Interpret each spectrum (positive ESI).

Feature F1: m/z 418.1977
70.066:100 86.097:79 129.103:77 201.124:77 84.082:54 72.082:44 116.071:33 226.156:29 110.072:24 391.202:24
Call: By mass alone: 116.071 C5H10NO2+, 110.072 C5H8N3+, 86.097 C5H12N+, 84.082 C5H10N+, 72.082 C4H10N+, 70.066 C4H8N+. Often a marker: 110.072 (histidine immonium), 86.097 (leucine or isoleucine immonium), 84.082 (lysine or pipecolate immonium); isomers are possible. Ranked ion formulas (unconfirmed): C21H28N3O6+ (96% of fragment height). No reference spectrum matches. Observed at 8.7 min.

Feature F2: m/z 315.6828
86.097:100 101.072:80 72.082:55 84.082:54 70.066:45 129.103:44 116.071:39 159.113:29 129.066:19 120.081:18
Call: By mass alone: 101.072 C4H9N2O+, 86.097 C5H12N+, 84.082 C5H10N+, 72.082 C4H10N+, 70.066 C4H8N+. Often a marker: 86.097 (leucine or isoleucine immonium), 84.082 (lysine or pipecolate immonium), 70.066 (proline immonium); isomers are possible. Formula: undetermined. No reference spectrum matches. Observed at 8.7 min.

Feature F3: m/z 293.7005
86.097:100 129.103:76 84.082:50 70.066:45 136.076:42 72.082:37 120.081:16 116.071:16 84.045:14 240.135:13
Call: By mass alone: 86.097 C5H12N+, 84.082 C5H10N+, 84.045 C4H6NO+, 72.082 C4H10N+, 70.066 C4H8N+. Often a marker: 86.097 (leucine or isoleucine immonium), 84.082 (lysine or pipecolate immonium), 70.066 (proline immonium); isomers are possible. Formula: undetermined. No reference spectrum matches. Observed at 8.7 min.

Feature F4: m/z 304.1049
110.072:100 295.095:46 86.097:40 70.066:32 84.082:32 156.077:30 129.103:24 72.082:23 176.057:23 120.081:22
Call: By mass alone: 156.077 C6H10N3O2+, 129.103 C6H13N2O+, 120.081 C8H10N+, 110.072 C5H8N3+, 86.097 C5H12N+, 84.082 C5H10N+, 72.082 C4H10N+, 70.066 C4H8N+. Often a marker: 120.081 (phenylalanine immonium), 110.072 (histidine immonium), 86.097 (leucine or isoleucine immonium); isomers are possible. Formula: undetermined. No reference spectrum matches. Observed at 8.7 min.

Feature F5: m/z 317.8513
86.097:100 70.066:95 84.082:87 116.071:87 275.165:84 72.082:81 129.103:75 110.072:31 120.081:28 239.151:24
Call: By mass alone: 116.071 C5H10NO2+, 110.072 C5H8N3+, 86.097 C5H12N+, 84.082 C5H10N+, 72.082 C4H10N+, 70.066 C4H8N+. Often a marker: 110.072 (histidine immonium), 86.097 (leucine or isoleucine immonium), 84.082 (lysine or pipecolate immonium); isomers are possible. Formula: undetermined. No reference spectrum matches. Observed at 8.7 min.

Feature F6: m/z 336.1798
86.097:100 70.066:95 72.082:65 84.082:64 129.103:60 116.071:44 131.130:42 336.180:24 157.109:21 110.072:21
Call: By mass alone: 157.109 C6H13N4O+, 131.130 C5H15N4+, 129.103 C6H13N2O+, 116.071 C5H10NO2+, 110.072 C5H8N3+, 86.097 C5H12N+, 84.082 C5H10N+, 72.082 C4H10N+, 70.066 C4H8N+. Often a marker: 110.072 (histidine immonium), 86.097 (leucine or isoleucine immonium), 84.082 (lysine or pipecolate immonium); isomers are possible. Formula: undetermined. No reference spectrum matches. Observed at 8.7 min.

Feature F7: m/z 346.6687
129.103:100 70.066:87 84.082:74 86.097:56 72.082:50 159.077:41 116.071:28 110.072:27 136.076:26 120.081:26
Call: By mass alone: 120.081 C8H10N+, 116.071 C5H10NO2+, 110.072 C5H8N3+, 86.097 C5H12N+, 84.082 C5H10N+, 72.082 C4H10N+, 70.066 C4H8N+. Often a marker: 120.081 (phenylalanine immonium), 110.072 (histidine immonium), 86.097 (leucine or isoleucine immonium); isomers are possible. Formula: undetermined. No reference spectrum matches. Observed at 8.7 min.

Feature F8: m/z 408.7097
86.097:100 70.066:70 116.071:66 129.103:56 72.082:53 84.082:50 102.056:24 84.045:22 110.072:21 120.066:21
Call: By mass alone: 129.103 C6H13N2O+, 120.066 C4H10NO3+, 116.071 C5H10NO2+, 110.072 C5H8N3+, 102.056 C4H8NO2+, 86.097 C5H12N+, 84.082 C5H10N+, 84.045 C4H6NO+, 72.082 C4H10N+, 70.066 C4H8N+. Often a marker: 110.072 (histidine immonium), 86.097 (leucine or isoleucine immonium), 84.082 (lysine or pipecolate immonium); isomers are possible. Formula: undetermined. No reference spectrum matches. Observed at 8.7 min.

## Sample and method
Organism or sample type: Mus musculus
Instrument: Q-Exactive
Study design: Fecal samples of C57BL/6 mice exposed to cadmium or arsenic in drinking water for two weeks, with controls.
Medium: drinking water
Strain: C57BL/6
Time: 2 weeks exposure
Material: feces
Method: nanoLC Q-Exactive positive DDA
Project: Fecal samples of mice exposed to heavy metals
